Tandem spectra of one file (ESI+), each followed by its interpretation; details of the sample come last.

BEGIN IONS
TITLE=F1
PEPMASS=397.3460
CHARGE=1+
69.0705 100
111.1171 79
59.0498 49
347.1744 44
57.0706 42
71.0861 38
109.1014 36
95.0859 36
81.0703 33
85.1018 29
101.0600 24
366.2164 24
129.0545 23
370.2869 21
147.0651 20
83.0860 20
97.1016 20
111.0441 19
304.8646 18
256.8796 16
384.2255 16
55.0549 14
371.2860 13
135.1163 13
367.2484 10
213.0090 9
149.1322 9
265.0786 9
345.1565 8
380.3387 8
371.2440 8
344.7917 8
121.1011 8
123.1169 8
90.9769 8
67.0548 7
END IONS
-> Ion formula probably C28H45O+. RT = 40.1 min.
Annotated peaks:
  149.1322 C11H17+
  135.1163 C10H15+
  123.1169 C9H15+
  121.1011 C9H13+
  111.1171 C8H15+
  109.1014 C8H13+
  97.1016 C7H13+
  95.0859 C7H11+
  85.1018 C6H13+
  83.0860 C6H11+
  81.0703 C6H9+
  71.0861 C5H11+
  69.0705 C5H9+
  67.0548 C5H7+
  59.0498 C3H7O+
  57.0706 C4H9+
  55.0549 C4H7+

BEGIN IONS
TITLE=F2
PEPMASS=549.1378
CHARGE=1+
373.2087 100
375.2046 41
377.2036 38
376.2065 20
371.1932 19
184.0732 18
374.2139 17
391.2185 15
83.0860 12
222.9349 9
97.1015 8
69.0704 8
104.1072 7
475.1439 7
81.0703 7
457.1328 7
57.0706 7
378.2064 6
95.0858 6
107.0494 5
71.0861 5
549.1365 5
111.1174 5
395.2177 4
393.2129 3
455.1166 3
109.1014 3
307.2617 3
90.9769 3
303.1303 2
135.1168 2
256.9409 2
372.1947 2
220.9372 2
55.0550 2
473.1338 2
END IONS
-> By mass alone: 107.0494 C7H7O+, 104.1072 C5H14NO+, 97.1015 C7H13+, 95.0858 C7H11+, 83.0860 C6H11+, 81.0703 C6H9+, 71.0861 C5H11+, 69.0704 C5H9+, 57.0706 C4H9+. RT = 40.1 min

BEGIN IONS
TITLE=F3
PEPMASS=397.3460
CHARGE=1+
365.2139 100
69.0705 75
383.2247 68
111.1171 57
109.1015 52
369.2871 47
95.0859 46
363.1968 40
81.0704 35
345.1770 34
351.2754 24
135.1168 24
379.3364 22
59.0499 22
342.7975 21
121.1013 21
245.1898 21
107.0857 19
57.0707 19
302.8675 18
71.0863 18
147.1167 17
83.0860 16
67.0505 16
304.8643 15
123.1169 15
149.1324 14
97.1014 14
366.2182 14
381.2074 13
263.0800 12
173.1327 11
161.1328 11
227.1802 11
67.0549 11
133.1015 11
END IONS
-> Ion formula C28H45O+; adduct and structure open. RT = 40.1 min.
Annotated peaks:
  379.3364 C28H43+ loss of H2O
  245.1898 C17H25O+
  227.1802 C17H23+
  173.1327 C13H17+
  161.1328 C12H17+
  149.1324 C11H17+
  147.1167 C11H15+
  135.1168 C10H15+
  133.1015 C10H13+
  123.1169 C9H15+
  121.1013 C9H13+
  111.1171 C8H15+
  109.1015 C8H13+
  107.0857 C8H11+
  97.1014 C7H13+
  95.0859 C7H11+
  83.0860 C6H11+
  81.0704 C6H9+
  71.0863 C5H11+
  69.0705 C5H9+
  67.0549 C5H7+
  59.0499 C3H7O+
  57.0707 C4H9+

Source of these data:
Sample origin: Bathymodiolus puteoserpentis
Acquired on: Q Exactive
Preparation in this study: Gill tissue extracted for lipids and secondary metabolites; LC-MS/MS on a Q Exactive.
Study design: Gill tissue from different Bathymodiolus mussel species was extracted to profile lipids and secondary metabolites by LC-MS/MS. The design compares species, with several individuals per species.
Sample: material: gill tissue
Dataset: Bathymodiolus comp
Keywords: metabolomics
